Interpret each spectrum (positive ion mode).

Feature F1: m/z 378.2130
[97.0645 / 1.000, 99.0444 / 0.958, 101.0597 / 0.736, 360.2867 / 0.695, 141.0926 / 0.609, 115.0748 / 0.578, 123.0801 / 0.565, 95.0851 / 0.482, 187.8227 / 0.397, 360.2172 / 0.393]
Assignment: Ion formula probably C17H32NO8+. This scan alone may not settle the call. (p = 0.69). Retention time: 1545 s.
Peak assignments: 95.0851 C7H11+; 97.0645 C6H9O+; 99.0444 C5H7O2+; 101.0597 C5H9O2+; 115.0748 C6H11O2+; 123.0801 C8H11O+

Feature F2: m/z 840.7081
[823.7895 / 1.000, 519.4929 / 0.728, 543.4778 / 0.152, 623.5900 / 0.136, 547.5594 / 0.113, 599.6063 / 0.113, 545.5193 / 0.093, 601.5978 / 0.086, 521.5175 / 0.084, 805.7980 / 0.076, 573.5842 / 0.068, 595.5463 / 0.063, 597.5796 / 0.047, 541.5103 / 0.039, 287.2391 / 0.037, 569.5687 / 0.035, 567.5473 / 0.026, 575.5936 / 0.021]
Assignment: Ion formula probably C53H94NO6+. Retention time: 1566 s.

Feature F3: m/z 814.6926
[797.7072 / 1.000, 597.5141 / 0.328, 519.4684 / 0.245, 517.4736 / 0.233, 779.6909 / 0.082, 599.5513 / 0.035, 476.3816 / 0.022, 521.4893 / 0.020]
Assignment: Ion formula probably C51H92NO6+. This scan alone may not settle the call. Much of the strong signal is not assigned to this ion. Retention time: 1544 s.

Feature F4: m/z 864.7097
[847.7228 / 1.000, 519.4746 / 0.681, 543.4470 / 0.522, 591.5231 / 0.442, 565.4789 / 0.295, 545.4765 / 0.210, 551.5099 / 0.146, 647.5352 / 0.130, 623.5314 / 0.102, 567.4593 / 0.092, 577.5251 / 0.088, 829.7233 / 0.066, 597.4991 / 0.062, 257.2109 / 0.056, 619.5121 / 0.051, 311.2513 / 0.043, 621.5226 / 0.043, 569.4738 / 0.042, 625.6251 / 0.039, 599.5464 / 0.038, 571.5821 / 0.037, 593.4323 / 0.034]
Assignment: Ion formula C55H94NO6+; adduct and structure open. This scan alone may not settle the call. Retention time: 1553 s.

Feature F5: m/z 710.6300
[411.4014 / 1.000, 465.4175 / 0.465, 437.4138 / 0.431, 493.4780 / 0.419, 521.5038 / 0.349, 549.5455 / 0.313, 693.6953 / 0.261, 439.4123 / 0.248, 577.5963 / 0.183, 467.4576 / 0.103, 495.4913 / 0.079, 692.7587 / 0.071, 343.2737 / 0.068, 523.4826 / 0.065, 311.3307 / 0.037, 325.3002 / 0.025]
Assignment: Ion formula C43H84NO6+; adduct and structure open. This scan alone may not settle the call. Retention time: 1527 s.

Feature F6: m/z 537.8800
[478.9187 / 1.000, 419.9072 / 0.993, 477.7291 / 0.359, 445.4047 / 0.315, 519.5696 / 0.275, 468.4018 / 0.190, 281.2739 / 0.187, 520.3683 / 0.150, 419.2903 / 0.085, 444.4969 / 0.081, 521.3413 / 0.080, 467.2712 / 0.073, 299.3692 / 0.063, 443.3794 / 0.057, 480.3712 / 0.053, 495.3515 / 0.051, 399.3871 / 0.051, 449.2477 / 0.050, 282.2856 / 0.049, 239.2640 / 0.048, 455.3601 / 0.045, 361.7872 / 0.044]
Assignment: Reads as inorganic or metal-containing ion. This scan alone may not settle the call. (p = 0.78). Retention time: 1542 s.

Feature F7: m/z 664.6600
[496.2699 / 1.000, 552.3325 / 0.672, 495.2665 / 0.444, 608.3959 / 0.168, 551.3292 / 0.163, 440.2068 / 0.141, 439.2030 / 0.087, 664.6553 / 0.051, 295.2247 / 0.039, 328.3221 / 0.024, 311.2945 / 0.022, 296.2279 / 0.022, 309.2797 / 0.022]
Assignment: Ion formula probably C43H86NO3+. Much of the strong signal is not assigned to this ion. Retention time: 1548 s.

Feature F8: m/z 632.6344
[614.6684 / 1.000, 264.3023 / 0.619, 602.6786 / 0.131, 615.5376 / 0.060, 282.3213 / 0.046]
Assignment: Ion formula probably C42H82NO2+. This scan alone may not settle the call. Much of the strong signal is not assigned to this ion. Retention time: 1534 s.

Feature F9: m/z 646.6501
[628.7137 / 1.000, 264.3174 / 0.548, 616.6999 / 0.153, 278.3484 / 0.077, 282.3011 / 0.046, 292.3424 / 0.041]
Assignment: Reads as inorganic or metal-containing ion. (p = 0.80). Retention time: 1544 s.

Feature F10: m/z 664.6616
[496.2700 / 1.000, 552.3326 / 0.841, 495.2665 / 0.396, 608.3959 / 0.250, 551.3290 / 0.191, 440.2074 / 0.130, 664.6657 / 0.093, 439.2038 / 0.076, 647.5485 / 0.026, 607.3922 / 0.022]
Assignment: Ion formula probably C43H86NO3+. Much of the strong signal is not assigned to this ion. Retention time: 1538 s.

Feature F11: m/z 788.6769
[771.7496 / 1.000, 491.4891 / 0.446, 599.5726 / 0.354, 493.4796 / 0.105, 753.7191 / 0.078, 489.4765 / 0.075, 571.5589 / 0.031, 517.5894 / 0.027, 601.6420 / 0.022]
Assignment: Ion formula probably C49H90NO6+. This scan alone may not settle the call. Much of the strong signal is not assigned to this ion. Retention time: 1538 s.

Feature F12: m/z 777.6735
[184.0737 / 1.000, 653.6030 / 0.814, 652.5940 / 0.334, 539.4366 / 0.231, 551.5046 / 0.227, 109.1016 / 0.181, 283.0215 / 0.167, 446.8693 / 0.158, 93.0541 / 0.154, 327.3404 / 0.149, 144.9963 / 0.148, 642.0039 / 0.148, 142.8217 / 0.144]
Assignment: Small ions: 109.1016 C8H13+, 93.0541 C3H9O3+. Retention time: 1531 s.

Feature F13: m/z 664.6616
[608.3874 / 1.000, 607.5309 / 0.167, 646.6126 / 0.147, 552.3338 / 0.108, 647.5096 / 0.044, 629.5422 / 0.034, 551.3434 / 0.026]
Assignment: Ion formula probably C43H86NO3+. This scan alone may not settle the call. Much of the strong signal is not assigned to this ion. Retention time: 1538 s.

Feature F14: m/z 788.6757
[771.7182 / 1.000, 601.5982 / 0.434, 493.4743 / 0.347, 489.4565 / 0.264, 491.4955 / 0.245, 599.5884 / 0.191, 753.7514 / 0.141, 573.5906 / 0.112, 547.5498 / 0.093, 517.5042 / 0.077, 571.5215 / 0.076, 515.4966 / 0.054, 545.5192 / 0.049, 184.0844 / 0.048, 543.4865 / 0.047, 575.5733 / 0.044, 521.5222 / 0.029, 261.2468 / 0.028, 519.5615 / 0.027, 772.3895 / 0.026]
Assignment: Ion formula probably C49H90NO6+. This scan alone may not settle the call. Retention time: 1547 s.

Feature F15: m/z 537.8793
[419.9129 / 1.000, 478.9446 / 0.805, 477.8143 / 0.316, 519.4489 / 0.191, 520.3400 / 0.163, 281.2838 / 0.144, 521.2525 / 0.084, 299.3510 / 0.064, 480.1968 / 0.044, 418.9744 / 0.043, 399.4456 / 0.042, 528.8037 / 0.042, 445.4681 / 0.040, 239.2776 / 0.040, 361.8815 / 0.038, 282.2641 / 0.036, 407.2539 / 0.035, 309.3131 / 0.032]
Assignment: Reads as inorganic or metal-containing ion. This scan alone may not settle the call. (p = 0.78). Retention time: 1551 s.

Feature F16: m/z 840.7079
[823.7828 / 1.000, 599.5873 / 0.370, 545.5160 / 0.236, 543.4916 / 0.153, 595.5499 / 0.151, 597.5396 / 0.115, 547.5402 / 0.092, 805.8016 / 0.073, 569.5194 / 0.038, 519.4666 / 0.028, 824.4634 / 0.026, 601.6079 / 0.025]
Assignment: Ion formula probably C53H94NO6+. This scan alone may not settle the call. Much of the strong signal is not assigned to this ion. Retention time: 1557 s.

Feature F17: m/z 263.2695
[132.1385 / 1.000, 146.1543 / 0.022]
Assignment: Ion formula probably C14H35N2O2+. (p = 0.74). Retention time: 1529 s.
Peak assignments: 132.1385 C7H18NO+

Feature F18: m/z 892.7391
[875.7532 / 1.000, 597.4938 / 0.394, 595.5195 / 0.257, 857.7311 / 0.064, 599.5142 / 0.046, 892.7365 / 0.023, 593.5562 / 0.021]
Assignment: Ion formula probably C57H98NO6+. Much of the strong signal is not assigned to this ion. Retention time: 1563 s.

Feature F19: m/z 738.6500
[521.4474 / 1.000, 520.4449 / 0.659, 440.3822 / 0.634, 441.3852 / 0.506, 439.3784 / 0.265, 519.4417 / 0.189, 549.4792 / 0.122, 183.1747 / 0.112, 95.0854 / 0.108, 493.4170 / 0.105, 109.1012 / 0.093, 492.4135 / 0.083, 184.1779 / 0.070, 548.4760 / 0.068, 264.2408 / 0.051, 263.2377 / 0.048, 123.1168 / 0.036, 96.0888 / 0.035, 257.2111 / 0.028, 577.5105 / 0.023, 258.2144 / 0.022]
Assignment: Small ions: 109.1012 C8H13+, 95.0854 C7H11+. Retention time: 1527 s.

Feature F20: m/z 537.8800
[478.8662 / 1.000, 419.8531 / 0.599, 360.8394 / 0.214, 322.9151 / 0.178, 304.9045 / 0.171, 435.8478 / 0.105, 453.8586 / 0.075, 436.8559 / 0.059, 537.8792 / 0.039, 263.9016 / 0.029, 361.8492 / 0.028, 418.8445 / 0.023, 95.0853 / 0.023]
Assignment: Reads as inorganic or metal-containing ion. (p = 0.80). Retention time: 1542 s.

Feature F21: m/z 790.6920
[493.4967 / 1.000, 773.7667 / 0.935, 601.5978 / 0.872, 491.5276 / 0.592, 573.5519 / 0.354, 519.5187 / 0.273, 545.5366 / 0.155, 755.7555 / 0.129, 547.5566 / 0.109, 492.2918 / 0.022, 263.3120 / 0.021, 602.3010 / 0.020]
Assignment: Ion formula probably C49H92NO6+. This scan alone may not settle the call. Retention time: 1568 s.

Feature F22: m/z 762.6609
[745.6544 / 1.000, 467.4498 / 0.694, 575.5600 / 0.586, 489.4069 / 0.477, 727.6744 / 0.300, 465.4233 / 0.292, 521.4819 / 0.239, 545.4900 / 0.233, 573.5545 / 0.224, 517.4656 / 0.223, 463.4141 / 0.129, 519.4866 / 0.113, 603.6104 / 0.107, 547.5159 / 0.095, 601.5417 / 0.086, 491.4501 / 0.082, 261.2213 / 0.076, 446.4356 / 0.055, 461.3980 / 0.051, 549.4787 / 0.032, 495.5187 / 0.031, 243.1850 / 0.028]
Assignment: Ion formula probably C47H88NO6+. Retention time: 1545 s.

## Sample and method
Acquired on: LTQ Velos ETD
Preparation in this study: Plasma extracted with MPLEx (chloroform/methanol 2:1); lipids analysed by UPLC CSH column, ESI positive mode, Velos-ETD Orbitrap with HCD/CID fragmentation.
Method: LC-MS/MS lipidomics, positive mode
Run type: pooled QC
Study: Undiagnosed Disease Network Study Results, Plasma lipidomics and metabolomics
